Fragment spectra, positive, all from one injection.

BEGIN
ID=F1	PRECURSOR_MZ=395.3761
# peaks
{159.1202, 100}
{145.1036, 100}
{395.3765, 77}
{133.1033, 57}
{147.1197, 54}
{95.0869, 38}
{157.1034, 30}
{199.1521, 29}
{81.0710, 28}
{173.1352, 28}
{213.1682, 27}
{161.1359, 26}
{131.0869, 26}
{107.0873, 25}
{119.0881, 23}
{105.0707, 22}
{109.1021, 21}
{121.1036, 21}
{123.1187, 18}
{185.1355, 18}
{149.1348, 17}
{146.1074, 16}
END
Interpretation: Small ions: 123.1187 C9H15+, 109.1021 C8H13+, 107.0873 C8H11+, 95.0869 C7H11+, 81.0710 C6H9+. Retention time: 474 s.

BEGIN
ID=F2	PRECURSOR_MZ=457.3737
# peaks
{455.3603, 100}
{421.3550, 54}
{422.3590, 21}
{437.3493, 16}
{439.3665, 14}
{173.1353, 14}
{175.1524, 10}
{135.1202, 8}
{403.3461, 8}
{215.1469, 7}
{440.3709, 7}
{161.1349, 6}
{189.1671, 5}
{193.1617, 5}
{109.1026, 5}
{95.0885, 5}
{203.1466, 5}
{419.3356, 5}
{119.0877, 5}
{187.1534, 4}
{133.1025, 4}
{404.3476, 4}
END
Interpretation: Ion formula probably C30H49O3+. This scan alone may not settle the call. Retention time: 485 s.

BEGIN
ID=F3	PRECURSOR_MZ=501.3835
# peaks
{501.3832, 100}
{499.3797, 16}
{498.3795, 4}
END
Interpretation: Ion formula probably C28H53O7+. Another ion of the same compound would help confirm this. Retention time: 491 s.

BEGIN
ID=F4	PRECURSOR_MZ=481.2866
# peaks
{481.2862, 100} (C32H37N2O2+ (precursor))
{425.2234, 14} (C28H29N2O2+ loss of C4H8)
{426.2287, 3}
{479.3529, 3}
{479.2674, 2}
{423.3265, 2}
END
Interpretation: Ion formula probably C32H37N2O2+. This scan alone may not settle the call. (p = 0.71). Retention time: 496 s.
Structure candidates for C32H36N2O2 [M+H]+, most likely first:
  4-[4-(4-butoxyanilino)phenyl]-N-(4-butoxyphenyl)aniline, CCCCOc1ccc(Nc2ccc(-c3ccc(Nc4ccc(OCCCC)cc4)cc3)cc2)cc1 (6%)
  CCCCn1c2cc3c(=O)c4c(C)cc(C)cc4n(CCCC)c3cc2c(=O)c2c(C)cc(C)cc21 (5%)
  2,5,9-tributyl-12H-quinolino[2,3-b]acridine-7,14-dione, CCCCc1ccc2[nH]c3cc4c(=O)c5cc(CCCC)ccc5n(CCCC)c4cc3c(=O)c2c1 (3%)
  other (86%)

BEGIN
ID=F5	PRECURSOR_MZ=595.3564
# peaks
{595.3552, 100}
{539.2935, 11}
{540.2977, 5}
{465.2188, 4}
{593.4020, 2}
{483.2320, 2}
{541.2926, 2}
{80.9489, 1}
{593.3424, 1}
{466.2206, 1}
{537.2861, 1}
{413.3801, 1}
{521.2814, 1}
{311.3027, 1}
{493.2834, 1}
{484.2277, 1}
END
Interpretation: Neutral losses: C4H8 to 539.2935. Formula candidates: C29H52N2NaO9+, score 0.11. Retention time: 531 s.

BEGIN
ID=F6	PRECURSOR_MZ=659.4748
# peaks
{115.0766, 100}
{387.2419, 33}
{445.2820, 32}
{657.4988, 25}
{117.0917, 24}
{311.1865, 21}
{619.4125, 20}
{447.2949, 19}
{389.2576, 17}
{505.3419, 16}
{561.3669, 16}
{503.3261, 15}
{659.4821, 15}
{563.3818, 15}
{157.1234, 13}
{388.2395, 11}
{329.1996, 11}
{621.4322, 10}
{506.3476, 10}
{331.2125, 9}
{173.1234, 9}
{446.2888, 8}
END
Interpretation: Formula candidates: C36H67O10+, score 0.16. Retention time: 536 s.

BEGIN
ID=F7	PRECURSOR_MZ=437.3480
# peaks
{437.3488, 100} (C27H49O2S+ (precursor))
{149.0978, 8}
{121.1024, 5} (C9H13+)
{423.3687, 5}
{107.0870, 4} (C8H11+)
{287.2373, 4} (C20H31O+)
{135.1168, 4} (C10H15+)
{189.1641, 4} (C14H21+)
{177.1628, 3} (C13H21+)
{285.2267, 3} (C17H33OS+)
{235.1659, 3}
{159.1218, 3} (C9H19S+)
{419.3359, 3} (C27H47OS+ loss of H2O)
{109.0997, 3} (C8H13+)
{187.1545, 3}
{123.1155, 2} (C9H15+)
{287.1870, 2}
{137.1325, 2} (C10H17+)
{111.0812, 2} (C7H11O+)
{263.1789, 2}
END
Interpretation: Ion formula probably C27H49O2S+. This scan alone may not settle the call. (p = 0.74). Retention time: 536 s.

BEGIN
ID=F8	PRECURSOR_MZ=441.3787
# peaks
{441.3790, 100}
{287.2404, 11} (C20H31O+)
{149.0975, 8} (C10H13O+)
{235.1715, 5} (C15H23O2+)
{191.1819, 5} (C14H23+)
{233.1937, 5}
{189.1664, 5}
{135.1184, 5} (C10H15+)
{177.1648, 4} (C13H21+)
{423.3670, 4} (C30H47O+ loss of H2O)
{123.1183, 4} (C9H15+)
{95.0858, 3} (C7H11+)
{121.1015, 3} (C9H13+)
{109.1025, 3} (C8H13+)
{149.1345, 3} (C11H17+)
{288.2455, 3}
{215.1808, 2} (C16H23+)
{161.1327, 2} (C12H17+)
{133.1026, 2} (C10H13+)
{137.1341, 2} (C10H17+)
{231.1772, 2} (C16H23O+)
{285.2270, 2}
END
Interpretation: Likely 11-oxo-alpha-amyrin, CC1CCC2(C)CCC3(C)C(=CC(=O)C4C5(C)CCC(O)C(C)(C)C5CCC43C)C2C1C or a close isomer (C30H48O2, [M+H]+). Likely class: Prenol lipids. (p = 0.71). Retention time: 538 s.
Structure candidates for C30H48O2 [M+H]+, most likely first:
  11-oxo-alpha-amyrin, CC1CCC2(C)CCC3(C)C(=CC(=O)C4C5(C)CCC(O)C(C)(C)C5CCC43C)C2C1C (11%)
  11-oxo-beta-amyrin, CC1(C)CCC2(C)CCC3(C)C(=CC(=O)C4C5(C)CCC(O)C(C)(C)C5CCC43C)C2C1 (7%)
  other (82%)

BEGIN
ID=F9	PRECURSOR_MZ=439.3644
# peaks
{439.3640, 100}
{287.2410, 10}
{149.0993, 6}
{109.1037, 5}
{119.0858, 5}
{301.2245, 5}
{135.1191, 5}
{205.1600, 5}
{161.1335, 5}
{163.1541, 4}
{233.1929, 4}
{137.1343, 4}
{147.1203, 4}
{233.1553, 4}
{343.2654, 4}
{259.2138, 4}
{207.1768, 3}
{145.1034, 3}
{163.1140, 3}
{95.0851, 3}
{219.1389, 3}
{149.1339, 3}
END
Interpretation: Small ions: 163.1541 C6H19N4O+, 149.1339 C11H17+, 137.1343 C10H17+. Retention time: 549 s.

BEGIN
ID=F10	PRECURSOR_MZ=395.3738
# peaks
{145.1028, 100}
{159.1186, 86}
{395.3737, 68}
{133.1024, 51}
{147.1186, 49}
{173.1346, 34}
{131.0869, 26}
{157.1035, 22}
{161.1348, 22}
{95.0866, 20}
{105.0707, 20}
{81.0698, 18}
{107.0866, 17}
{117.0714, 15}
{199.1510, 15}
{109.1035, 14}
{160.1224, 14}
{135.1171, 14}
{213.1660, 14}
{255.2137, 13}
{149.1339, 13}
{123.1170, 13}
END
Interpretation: Small ions: 149.1339 C11H17+, 107.0866 C8H11+, 95.0866 C7H11+. Retention time: 556 s.

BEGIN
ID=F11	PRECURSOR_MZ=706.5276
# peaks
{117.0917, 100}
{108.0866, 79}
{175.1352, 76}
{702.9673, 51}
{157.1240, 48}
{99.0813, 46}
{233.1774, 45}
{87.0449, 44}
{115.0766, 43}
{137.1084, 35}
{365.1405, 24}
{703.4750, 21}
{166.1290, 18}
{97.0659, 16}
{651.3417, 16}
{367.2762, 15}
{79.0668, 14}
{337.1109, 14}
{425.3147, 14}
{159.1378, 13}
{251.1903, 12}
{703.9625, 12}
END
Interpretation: Small ions: 137.1084 C8H13N2+, 87.0449 C4H7O2+. Retention time: 556 s.

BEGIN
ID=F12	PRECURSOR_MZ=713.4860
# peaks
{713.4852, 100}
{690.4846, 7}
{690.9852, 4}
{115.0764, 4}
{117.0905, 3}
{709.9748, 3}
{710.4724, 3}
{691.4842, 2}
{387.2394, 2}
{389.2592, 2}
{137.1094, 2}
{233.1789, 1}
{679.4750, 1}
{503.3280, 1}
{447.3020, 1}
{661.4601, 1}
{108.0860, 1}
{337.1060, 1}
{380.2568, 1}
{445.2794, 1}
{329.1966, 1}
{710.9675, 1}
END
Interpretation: Small ions: 137.1094 C8H13N2+. Retention time: 563 s.

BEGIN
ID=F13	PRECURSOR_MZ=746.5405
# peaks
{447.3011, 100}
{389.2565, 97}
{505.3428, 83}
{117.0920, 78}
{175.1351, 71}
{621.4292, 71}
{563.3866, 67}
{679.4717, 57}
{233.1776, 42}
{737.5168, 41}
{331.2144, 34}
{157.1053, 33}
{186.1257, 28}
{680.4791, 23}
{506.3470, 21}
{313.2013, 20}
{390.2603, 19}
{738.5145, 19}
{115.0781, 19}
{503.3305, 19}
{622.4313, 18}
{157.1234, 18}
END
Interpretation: Formula candidates: C40H76NO11+, score 0.25. Retention time: 566 s.

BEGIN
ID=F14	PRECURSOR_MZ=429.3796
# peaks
{429.3783, 100} (C29H49O2+ (precursor))
{411.3675, 19} (C29H47O+ loss of H2O)
{175.1139, 14} (C12H15O+)
{393.3600, 9}
{159.1187, 8} (C12H15+)
{95.0864, 8} (C7H11+)
{412.3718, 8}
{157.1018, 7} (C12H13+)
{109.1020, 5} (C8H13+)
{163.1133, 5} (C11H15O+)
{145.1021, 5} (C11H13+)
{147.1190, 5}
{173.1344, 4} (C13H17+)
{135.1182, 4} (C10H15+)
{161.0982, 4} (C11H13O+)
{121.1019, 4} (C9H13+)
{211.1499, 4} (C16H19+)
{253.1984, 4}
{394.3604, 3}
{133.1030, 3} (C10H13+)
{151.1501, 3} (C11H19+)
{201.1283, 3} (C14H17O+)
END
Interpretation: Tentatively CCC(CCC(C)C1CCC2C3C(=O)C=C4CC(O)CCC4(C)C3CCC12C)C(C)C or a related isomer (C29H48O2, [M+H]+). (p = 0.51). Retention time: 566 s.
Structure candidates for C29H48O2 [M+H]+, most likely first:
  CCC(CCC(C)C1CCC2C3C(=O)C=C4CC(O)CCC4(C)C3CCC12C)C(C)C (24%)
  6alpha-hydroxystigmast-4-en-3-one, CCC(CCC(C)C1CCC2C3CC(O)C4=CC(=O)CCC4(C)C3CCC12C)C(C)C (10%)
  CCC(CCC(C)C1CCC2C3C(C=O)=C4CC(O)CCC4(C)C3CCC12C)C(C)C (5%)
  other (61%)

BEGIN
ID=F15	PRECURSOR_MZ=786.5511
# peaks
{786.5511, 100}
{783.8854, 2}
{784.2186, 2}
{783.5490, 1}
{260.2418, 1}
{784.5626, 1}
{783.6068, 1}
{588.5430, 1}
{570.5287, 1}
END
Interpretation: Ion formula probably C44H78NNaO7P+. Another ion of the same compound would help confirm this. Retention time: 575 s.

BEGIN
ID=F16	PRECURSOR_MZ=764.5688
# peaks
{117.0922, 100} (C6H13O2+)
{175.1347, 91} (C9H19O3+)
{108.0865, 89}
{157.1236, 57} (C9H17O2+)
{87.0448, 55} (C4H7O2+)
{115.0759, 48} (C6H11O2+)
{99.0810, 40} (C6H11O+)
{233.1770, 40} (C12H25O4+)
{137.1080, 31}
{166.1293, 17}
{367.2738, 17}
{101.0974, 15} (C6H13O+)
{118.0942, 14}
{79.0657, 13}
{291.2168, 10}
{425.3112, 9}
{215.1653, 9} (C12H23O3+)
{309.2283, 8}
{159.1396, 8} (C9H19O2+)
{251.1925, 7}
{337.1068, 7}
{97.0662, 7} (C6H9O+)
END
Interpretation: Ion formula probably C44H79NO7P+. This scan alone may not settle the call. (p = 0.64). Retention time: 580 s.

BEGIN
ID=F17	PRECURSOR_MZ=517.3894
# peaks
{233.1168, 100}
{517.3931, 34} (C30H54NaO5+ (precursor))
{234.1192, 34}
{235.1301, 22} (C12H20NaO3+)
{515.3636, 6}
{337.1129, 4}
{251.1337, 4}
{313.1971, 4}
END
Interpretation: C30H54NaO5+; most likely C30H54O5 as [M+Na]+. No structure assigned. This scan alone may not settle the call. (p = 0.79). Retention time: 584 s.

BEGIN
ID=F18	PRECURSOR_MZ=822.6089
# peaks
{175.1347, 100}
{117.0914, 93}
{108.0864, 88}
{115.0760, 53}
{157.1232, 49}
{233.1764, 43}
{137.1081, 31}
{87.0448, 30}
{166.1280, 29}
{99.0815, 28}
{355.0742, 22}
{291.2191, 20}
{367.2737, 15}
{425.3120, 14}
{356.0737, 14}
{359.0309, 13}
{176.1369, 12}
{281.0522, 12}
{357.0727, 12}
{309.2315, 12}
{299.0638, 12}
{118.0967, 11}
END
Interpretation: Small ions: 137.1081 C8H13N2+, 87.0448 C4H7O2+. Retention time: 604 s.

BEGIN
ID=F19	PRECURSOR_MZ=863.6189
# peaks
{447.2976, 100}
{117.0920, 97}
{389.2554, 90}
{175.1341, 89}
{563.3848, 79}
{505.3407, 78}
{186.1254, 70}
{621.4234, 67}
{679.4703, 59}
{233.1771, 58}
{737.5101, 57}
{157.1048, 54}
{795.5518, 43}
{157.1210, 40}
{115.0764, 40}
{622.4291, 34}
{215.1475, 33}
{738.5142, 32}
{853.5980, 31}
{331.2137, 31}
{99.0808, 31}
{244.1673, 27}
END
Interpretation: Neutral losses: C5H8 to 795.5518. Retention time: 605 s.

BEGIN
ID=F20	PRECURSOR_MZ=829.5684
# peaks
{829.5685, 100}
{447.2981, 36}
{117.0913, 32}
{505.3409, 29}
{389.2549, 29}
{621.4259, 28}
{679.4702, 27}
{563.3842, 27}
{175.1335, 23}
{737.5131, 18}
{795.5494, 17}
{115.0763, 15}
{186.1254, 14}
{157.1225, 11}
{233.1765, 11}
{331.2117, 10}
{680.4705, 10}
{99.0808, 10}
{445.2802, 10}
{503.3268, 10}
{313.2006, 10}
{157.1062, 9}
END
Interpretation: No annotation. Retention time: 608 s.

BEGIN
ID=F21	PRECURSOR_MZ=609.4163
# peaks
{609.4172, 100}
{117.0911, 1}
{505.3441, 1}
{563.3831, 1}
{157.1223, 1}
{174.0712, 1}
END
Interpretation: Reads as siloxane background ion. This scan alone may not settle the call. (p = 0.93). Retention time: 629 s.

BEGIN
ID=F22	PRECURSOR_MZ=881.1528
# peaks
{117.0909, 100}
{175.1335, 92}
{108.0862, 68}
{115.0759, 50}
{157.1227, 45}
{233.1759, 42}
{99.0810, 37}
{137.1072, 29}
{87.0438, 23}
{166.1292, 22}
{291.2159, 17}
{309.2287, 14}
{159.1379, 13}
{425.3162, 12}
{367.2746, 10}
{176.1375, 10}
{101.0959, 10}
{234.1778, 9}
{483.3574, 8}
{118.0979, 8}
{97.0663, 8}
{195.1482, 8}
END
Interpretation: Small ions: 118.0979 C4H12N3O+, 87.0438 C4H7O2+. Retention time: 633 s.

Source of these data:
Instrument: maXis
Method: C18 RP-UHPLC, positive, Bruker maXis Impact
Run type: blank
Data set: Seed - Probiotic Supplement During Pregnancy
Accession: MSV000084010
